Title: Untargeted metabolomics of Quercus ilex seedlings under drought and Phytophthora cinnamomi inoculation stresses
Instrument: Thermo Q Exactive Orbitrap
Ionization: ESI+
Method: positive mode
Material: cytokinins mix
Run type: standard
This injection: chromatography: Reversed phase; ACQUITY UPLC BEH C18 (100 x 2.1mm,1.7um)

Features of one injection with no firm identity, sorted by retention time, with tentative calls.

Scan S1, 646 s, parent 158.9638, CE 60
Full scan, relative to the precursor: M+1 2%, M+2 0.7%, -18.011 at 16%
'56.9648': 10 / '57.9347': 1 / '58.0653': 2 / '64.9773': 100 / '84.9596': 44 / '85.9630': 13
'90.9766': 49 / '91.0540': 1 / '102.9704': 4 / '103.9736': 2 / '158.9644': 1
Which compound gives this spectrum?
Reads as inorganic or metal-containing ion.

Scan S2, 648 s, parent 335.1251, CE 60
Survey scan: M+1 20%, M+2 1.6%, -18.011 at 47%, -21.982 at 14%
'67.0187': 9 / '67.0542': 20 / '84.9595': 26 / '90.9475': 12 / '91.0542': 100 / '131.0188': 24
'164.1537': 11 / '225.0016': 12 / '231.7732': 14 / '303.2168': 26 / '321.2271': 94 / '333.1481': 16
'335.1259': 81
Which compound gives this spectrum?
Best ion formula, uncertain: C19H20NaO4+. This scan alone may not settle the call.

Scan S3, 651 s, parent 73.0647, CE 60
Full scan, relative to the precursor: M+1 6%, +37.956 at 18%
'53.0388': 1 / '55.0544': 29 C4H7+ (H2O lost) / '57.0336': 1 C3H5O+ (CH4 lost) / '58.0414': 4 / '73.0648': 100 C4H9O+ precursor
Annotation?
C4H9O+; most likely C4H8O as [M+H]+. No structure assigned.
Chance of each structure for C4H8O [M+H]+: Butanone, CCC(C)=O (0.29); 2-methylpropanal, CC(C)C=O (0.11); none of these (0.60)

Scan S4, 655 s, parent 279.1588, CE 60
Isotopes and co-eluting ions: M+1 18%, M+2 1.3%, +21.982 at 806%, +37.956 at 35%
'56.9648': 5 / '57.0699': 3 / '65.0385': 16 C5H5+ / '84.9596': 14 / '93.0334': 3 / '102.9702': 1
'111.0441': 2 / '112.9221': 1 / '121.0283': 17 C7H5O2+ / '121.0394': 9 / '130.9329': 5 / '149.0233': 100 C8H5O3+
'150.0264': 2 / '158.9277': 8 / '164.9298': 3 / '176.9382': 6 / '194.9476': 2 / '204.9332': 1
'232.9279': 6 / '250.9385': 3
Identity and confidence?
[M+H]+ of C16H22O4; a weak lead is Dibutyl phthalate, CCCCOC(=O)c1ccccc1C(=O)OCCCC or something close to it.
Chance of each structure for C16H22O4 [M+H]+: Dibutyl phthalate, CCCCOC(=O)c1ccccc1C(=O)OCCCC (0.67); Diisobutyl phthalate, CC(C)COC(=O)c1ccccc1C(=O)OCC(C)C (0.06); none of these (0.27)

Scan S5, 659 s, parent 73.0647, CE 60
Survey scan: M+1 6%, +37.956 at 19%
'53.0388': 1 / '55.0544': 23 C4H7+ (H2O lost) / '57.0335': 2 C3H5O+ (CH4 lost) / '58.0414': 4 / '73.0648': 100 C4H9O+ precursor
Identity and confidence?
C4H9O+; most likely C4H8O as [M+H]+. No structure assigned.
Chance of each structure for C4H8O [M+H]+: Butanone, CCC(C)=O (0.29); 2-methylpropanal, CC(C)C=O (0.11); none of these (0.60)

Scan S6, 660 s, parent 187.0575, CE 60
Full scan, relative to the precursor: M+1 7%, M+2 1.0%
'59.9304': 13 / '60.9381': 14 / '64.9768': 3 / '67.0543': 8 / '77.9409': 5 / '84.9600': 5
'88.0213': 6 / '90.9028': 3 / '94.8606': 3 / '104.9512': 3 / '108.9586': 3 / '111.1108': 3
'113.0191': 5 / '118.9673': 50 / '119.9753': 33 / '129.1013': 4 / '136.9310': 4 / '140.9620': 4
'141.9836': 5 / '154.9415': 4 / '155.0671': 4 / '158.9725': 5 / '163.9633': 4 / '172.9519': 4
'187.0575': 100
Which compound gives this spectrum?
Reads as inorganic or metal-containing ion.

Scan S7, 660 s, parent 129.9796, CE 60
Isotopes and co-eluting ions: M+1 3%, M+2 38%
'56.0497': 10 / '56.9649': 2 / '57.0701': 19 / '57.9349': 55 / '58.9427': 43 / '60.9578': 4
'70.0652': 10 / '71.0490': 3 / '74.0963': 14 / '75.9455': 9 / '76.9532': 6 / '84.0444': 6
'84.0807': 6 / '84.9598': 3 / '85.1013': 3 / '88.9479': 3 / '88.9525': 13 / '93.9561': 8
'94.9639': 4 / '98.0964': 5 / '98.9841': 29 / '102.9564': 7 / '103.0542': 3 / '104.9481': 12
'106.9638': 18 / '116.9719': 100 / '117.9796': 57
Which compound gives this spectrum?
Reads as inorganic or metal-containing ion.

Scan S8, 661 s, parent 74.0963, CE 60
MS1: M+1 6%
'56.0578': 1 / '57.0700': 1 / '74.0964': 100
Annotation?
Composition C4H12N+; not identified further. May be an in-source fragment.

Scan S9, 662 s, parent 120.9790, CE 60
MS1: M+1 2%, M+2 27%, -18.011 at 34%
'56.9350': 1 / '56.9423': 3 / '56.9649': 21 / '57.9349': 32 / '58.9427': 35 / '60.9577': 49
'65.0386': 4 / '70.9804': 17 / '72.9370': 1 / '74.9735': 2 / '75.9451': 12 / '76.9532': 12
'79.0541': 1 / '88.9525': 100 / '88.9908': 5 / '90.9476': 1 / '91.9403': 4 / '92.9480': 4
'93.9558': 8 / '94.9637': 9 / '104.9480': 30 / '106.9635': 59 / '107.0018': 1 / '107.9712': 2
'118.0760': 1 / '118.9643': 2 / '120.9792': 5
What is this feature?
Reads as inorganic or metal-containing ion.

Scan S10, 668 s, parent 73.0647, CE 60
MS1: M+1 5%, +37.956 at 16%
'53.0387': 1 / '55.0544': 24 C4H7+ (H2O lost) / '57.0336': 2 C3H5O+ (CH4 lost) / '58.0414': 3 / '73.0648': 100 C4H9O+ precursor
Identity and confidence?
C4H9O+; most likely C4H8O as [M+H]+. No structure assigned.
Chance of each structure for C4H8O [M+H]+: Butanone, CCC(C)=O (0.29); 2-methylpropanal, CC(C)C=O (0.11); none of these (0.60)

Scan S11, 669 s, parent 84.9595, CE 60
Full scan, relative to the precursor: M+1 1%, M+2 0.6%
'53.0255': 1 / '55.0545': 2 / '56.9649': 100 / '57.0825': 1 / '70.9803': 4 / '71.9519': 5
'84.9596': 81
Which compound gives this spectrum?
Reads as inorganic or metal-containing ion.

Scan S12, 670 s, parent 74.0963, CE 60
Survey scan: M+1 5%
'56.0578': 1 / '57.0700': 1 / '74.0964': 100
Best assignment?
Composition C4H12N+; not identified further. May be an in-source fragment.

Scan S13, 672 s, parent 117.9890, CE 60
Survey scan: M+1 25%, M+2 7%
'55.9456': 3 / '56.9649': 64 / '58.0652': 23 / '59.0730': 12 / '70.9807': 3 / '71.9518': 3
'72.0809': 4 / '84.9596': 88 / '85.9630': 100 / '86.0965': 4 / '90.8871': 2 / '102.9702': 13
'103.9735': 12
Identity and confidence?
Reads as inorganic or metal-containing ion.

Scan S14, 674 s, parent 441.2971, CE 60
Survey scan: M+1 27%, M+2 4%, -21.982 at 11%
'51.9821': 2 / '90.9764': 4 / '171.0048': 6 / '179.1700': 2 / '189.0154': 3 C8H6NaO4+ / '315.1563': 26 C17H24NaO4+
'441.2975': 100 C26H42NaO4+ precursor
Which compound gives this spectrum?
[M+Na]+ of C26H42O4; a weak lead is Diisononyl phthalate, CC(C)CCCCCCOC(=O)c1ccccc1C(=O)OCCCCCCC(C)C or something close to it. Likely class: Benzene and substituted derivatives.
Chance of each structure for C26H42O4 [M+Na]+: Diisononyl phthalate, CC(C)CCCCCCOC(=O)c1ccccc1C(=O)OCCCCCCC(C)C (0.63); Bis(3,5,5-trimethylhexyl) phthalate, CC(CCOC(=O)c1ccccc1C(=O)OCCC(C)CC(C)(C)C)CC(C)(C)C (0.09); Dinonyl phthalate, CCCCCCCCCOC(=O)c1ccccc1C(=O)OCCCCCCCCC (0.05); Di(2,6-dimethyl-4-heptyl) phthalate, CC(C)CC(CC(C)C)OC(=O)c1ccccc1C(=O)OC(CC(C)C)CC(C)C (0.04); none of these (0.19)

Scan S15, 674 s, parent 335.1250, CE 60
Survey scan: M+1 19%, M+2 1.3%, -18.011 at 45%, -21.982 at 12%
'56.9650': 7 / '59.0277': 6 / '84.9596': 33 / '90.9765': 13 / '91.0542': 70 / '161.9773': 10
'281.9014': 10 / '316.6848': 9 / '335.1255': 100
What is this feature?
Likely Benzyl butyl phthalate, CCCCOC(=O)c1ccccc1C(=O)OCc1ccccc1 or a close isomer (C19H20O4, [M+Na]+).
